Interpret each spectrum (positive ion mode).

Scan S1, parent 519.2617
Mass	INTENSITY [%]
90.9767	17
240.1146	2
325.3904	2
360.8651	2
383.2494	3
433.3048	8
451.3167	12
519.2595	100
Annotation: Ion formula probably C32H36N2NaO3+. Another ion of the same compound would help confirm this. It comes off at 464 s.

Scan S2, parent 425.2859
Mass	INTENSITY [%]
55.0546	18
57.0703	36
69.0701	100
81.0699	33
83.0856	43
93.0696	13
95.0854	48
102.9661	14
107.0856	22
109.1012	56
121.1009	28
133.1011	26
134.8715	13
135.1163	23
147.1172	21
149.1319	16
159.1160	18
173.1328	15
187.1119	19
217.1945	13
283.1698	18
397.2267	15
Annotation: Candidate ion formulas, none certain: C19H41N2O8+, score 0.10. By mass alone: 133.1011 C10H13+, 121.1009 C9H13+, 109.1012 C8H13+, 95.0854 C7H11+, 83.0856 C6H11+, 81.0699 C6H9+, 69.0701 C5H9+, 57.0703 C4H9+. It comes off at 482 s.

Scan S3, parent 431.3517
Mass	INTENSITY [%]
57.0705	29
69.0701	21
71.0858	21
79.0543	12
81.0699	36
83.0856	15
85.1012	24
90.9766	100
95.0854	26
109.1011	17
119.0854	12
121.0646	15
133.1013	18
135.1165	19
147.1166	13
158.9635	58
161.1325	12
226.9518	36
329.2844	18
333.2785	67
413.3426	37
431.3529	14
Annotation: Main product ions: 333.2785 C22H37O2+, 95.0854 C7H11+, 81.0699 C6H9+, 57.0705 C4H9+. Ion formula probably C28H47O3+. Confidence 0.81. It comes off at 485 s.

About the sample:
Source given for the study: environmental samples
Acquired on: Q Exactive
Method: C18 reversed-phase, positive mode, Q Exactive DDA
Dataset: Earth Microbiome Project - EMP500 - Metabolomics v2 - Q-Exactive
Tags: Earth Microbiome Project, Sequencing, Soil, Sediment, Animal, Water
